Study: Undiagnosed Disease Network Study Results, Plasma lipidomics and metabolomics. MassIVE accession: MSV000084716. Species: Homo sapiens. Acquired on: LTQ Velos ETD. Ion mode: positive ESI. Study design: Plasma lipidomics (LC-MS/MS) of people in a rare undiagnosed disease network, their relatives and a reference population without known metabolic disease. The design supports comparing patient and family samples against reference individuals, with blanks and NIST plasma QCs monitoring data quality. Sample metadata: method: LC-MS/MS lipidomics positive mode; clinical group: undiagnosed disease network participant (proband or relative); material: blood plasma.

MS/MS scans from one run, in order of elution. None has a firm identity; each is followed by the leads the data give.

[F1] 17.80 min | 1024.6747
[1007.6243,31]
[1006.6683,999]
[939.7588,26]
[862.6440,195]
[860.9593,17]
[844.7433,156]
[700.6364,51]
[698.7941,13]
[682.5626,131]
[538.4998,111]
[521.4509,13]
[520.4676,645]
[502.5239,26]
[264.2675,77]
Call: Best ion formula, uncertain: C52H98NO18+. A better scan would help confirm this.

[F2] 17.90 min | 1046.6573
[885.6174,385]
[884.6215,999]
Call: Best ion formula, uncertain: C52H97NNaO18+. Another ion of the same compound would help confirm this.

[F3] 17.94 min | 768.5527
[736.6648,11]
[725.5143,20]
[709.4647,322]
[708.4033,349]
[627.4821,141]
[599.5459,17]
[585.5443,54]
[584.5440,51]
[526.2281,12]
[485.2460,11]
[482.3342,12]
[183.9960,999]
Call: Best ion formula, uncertain: C43H79NO8P+. A better scan would help confirm this.

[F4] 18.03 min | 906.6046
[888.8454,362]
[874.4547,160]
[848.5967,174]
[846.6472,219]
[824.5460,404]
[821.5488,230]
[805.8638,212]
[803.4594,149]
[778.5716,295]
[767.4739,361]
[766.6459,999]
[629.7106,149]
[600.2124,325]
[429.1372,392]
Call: Best ion formula, uncertain: C47H89NO13P+.

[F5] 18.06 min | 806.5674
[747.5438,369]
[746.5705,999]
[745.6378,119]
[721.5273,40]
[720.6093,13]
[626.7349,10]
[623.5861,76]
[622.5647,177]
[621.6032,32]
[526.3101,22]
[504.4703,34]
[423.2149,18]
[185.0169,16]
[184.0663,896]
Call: Best ion formula, uncertain: C46H81NO8P+. A better scan would help confirm this.

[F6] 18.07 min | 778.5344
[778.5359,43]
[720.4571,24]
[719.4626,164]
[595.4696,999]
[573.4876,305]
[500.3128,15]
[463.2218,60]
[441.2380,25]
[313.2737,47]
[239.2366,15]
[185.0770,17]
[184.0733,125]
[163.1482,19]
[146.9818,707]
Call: Fragment formulas: 719.4626 C39H69NaO8P+, 573.4876 C37H65O4+, 463.2218 C23H37NaO6P+, 146.9818 C2H5NaO4P+. Best ion formula, uncertain: C42H78NNaO8P+. Class: Glycerophospholipids.

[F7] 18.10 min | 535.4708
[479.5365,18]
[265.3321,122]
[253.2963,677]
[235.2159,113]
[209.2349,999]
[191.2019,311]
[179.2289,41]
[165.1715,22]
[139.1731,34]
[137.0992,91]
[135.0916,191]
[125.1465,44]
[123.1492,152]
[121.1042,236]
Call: Composition C34H63O4+; not identified further. A better scan would help confirm this. Much of the strong signal is not assigned to this ion.

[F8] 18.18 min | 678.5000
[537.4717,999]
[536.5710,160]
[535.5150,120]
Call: Reads as inorganic or metal-containing ion. A better scan would help confirm this.

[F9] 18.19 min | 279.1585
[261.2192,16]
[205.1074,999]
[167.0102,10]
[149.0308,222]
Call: Best ion formula, uncertain: C16H23O4+. Much of the strong signal is not assigned to this ion.

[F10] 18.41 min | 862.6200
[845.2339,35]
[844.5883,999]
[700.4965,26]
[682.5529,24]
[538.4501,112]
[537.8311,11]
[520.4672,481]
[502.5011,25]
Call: Best ion formula, uncertain: C46H88NO13+. Class: Sphingolipids. A better scan would help confirm this.

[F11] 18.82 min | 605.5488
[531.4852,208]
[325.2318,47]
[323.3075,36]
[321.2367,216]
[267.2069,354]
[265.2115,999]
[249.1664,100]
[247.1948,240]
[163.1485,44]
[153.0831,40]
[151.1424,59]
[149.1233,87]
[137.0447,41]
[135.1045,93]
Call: Composition C39H73O4+; not identified further. A better scan would help confirm this.

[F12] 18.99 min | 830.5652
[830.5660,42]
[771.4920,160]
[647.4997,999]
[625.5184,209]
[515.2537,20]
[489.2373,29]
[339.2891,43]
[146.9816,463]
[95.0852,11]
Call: Ion C46H82NNaO8P+, likely [M+Na]+ of C46H82NO8P; structure open. Class: Glycerophospholipids.

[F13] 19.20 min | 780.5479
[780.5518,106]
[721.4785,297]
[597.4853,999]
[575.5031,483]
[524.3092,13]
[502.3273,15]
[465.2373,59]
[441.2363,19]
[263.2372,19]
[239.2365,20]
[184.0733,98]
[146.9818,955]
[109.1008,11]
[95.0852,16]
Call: Fragment formulas: 721.4785 C39H71NaO8P+, 575.5031 C37H67O4+, 465.2373 C23H39NaO6P+, 146.9818 C2H5NaO4P+. Ion C42H80NNaO8P+, likely [M+Na]+ of C42H80NO8P; structure open. Class: Glycerophospholipids.

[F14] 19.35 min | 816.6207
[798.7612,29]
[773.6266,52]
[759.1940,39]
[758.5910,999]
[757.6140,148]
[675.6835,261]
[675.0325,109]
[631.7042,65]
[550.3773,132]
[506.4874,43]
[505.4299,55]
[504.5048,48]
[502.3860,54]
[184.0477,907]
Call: Best ion formula, uncertain: C44H87N3O8P+. Another ion of the same compound would help confirm this.

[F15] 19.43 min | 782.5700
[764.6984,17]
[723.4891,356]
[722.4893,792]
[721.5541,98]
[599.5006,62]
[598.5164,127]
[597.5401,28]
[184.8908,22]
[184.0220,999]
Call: Best ion formula, uncertain: C44H81NO8P+. A better scan would help confirm this.

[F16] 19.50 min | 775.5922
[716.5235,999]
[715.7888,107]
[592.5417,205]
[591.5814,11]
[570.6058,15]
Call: Probably PC 34:2, C42H80NO8P, as [M+NH4]+. A better scan would help confirm this.

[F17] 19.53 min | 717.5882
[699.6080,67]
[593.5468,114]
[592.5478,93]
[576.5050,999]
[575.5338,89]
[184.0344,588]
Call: Best ion formula, uncertain: C40H82N2O6P+. A better scan would help confirm this.

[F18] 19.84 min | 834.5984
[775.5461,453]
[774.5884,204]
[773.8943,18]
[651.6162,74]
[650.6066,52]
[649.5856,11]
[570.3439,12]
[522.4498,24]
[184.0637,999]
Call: Best ion formula, uncertain: C48H85NO8P+. A better scan would help confirm this.

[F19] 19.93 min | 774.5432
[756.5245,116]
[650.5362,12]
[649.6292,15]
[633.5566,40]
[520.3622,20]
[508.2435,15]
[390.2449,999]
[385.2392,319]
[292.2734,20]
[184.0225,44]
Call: Composition C45H77NO7P+; not identified further. A better scan would help confirm this.

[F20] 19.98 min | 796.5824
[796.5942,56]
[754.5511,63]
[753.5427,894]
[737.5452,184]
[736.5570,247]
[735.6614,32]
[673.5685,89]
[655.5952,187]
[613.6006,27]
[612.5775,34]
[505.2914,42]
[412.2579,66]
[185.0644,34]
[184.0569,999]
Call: Best ion formula, uncertain: C45H83NO8P+. Class: Glycerophospholipids. A better scan would help confirm this.

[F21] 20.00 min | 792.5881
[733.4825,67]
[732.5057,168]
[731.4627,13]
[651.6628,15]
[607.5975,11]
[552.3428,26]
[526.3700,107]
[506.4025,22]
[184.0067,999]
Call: Probably PC 38:4, C46H84NO8P, as [M+H-H2O]+.

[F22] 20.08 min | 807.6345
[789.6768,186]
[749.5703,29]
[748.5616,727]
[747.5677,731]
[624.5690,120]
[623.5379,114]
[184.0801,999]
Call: Best ion formula, uncertain: C47H88N2O6P+. A better scan would help confirm this.

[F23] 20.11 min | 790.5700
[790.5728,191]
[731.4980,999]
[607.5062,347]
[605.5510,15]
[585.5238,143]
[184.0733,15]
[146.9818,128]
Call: Fragment formulas: 731.4980 C41H73NaO7P+, 585.5238 C39H69O3+. Ion C44H82NNaO7P+, likely [M+Na]+ of C44H82NO7P; structure open. Class: Glycerophospholipids.

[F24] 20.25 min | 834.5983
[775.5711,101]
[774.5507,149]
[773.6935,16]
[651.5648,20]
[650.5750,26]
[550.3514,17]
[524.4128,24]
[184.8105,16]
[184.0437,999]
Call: Best ion formula, uncertain: C48H85NO8P+. Class: Glycerophospholipids. A better scan would help confirm this.

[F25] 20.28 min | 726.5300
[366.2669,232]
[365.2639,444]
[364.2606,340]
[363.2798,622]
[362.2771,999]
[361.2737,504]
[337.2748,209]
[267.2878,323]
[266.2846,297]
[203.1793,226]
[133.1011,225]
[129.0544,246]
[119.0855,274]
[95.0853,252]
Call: Small ions: 129.0544 C6H9O3+, 119.0855 C9H11+, 95.0853 C7H11+.

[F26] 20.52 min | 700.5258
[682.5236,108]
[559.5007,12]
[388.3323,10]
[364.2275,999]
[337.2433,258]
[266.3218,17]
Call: Best ion formula, uncertain: C39H75NO7P+. A better scan would help confirm this.

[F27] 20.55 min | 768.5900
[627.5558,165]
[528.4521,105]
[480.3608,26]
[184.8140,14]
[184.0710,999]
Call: Best ion formula, uncertain: C44H83NO7P+.

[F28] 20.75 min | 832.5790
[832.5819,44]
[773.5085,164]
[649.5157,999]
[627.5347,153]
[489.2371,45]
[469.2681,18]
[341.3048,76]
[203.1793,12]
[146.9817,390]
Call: Tentatively the lipid PC 38:4 (C46H84NO8P, [M+Na]+).

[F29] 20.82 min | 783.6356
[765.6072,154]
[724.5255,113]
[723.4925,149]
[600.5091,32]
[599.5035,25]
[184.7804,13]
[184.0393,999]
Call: Probably SM 40:3;O2, C45H87N2O6P, as [M+H]+. A better scan would help confirm this.
